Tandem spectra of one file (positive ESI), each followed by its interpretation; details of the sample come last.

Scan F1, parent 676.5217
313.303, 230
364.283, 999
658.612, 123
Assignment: Lipid PE O-32:1 (C37H74NO7P, [M+H]+); chains and positions are not fixed. This scan alone may not settle the call. Retention time: 57.4 min.
Peak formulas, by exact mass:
364.283 C22H38NO3+

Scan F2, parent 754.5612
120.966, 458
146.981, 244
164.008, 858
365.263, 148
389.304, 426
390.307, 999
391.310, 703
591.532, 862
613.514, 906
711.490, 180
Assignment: Unknown. Retention time: 57.5 min.

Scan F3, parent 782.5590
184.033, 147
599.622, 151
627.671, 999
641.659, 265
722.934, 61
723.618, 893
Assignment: Ion formula C42H82NNaO8P+; adduct and structure open. This scan alone may not settle the call. Much of the strong signal is not assigned to this ion. Retention time: 57.5 min.

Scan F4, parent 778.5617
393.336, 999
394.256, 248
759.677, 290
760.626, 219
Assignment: Ion formula probably C45H79NO7P+. The selected precursor is its M+2 isotope peak. Retention time: 57.7 min.

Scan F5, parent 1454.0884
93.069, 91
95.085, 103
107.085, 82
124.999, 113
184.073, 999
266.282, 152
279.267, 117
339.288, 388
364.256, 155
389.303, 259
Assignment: Low-mass fragments fit 107.085 C8H11+, 95.085 C7H11+, 93.069 C7H9+. Retention time: 57.9 min.

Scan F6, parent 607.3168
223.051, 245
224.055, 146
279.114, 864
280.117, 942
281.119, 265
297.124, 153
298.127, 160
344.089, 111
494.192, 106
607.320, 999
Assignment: Ion formula probably C33H51O6P2+. The selected precursor is its M+2 isotope peak. Retention time: 58.0 min.

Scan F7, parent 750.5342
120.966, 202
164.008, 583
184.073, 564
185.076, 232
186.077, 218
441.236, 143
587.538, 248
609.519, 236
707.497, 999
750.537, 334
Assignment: Ion formula probably C41H78NNaO7P+. Likely class: Glycerophospholipids. This scan alone may not settle the call. Retention time: 58.1 min.
Peak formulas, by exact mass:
164.008 C2H8NNaO4P+
441.236 C21H39NaO6P+
587.538 C39H71O3+
609.519 C39H70NaO3+
707.497 C39H73NaO7P+ loss of C2H5N
750.537 C41H78NNaO7P+ precursor

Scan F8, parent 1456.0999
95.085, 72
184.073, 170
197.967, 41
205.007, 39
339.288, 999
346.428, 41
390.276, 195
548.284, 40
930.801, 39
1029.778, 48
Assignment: Likely the lipid PE O-36:3 (C41H78NO7P, [2M+H]+). Another ion of the same compound would help confirm this. Retention time: 58.1 min.
Peak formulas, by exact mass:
95.085 C7H11+
184.073 C5H15NO4P+
339.288 C21H39O3+
390.276 C20H41NO4P+

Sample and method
Sample origin: Homo sapiens
Instrument: LTQ Orbitrap Velos
Sample: method: lipidomics, positive mode; material: Calu-3 2B4 cells; time: 7 hours; treatment: MERS-CoV delta4b mutant infection
Data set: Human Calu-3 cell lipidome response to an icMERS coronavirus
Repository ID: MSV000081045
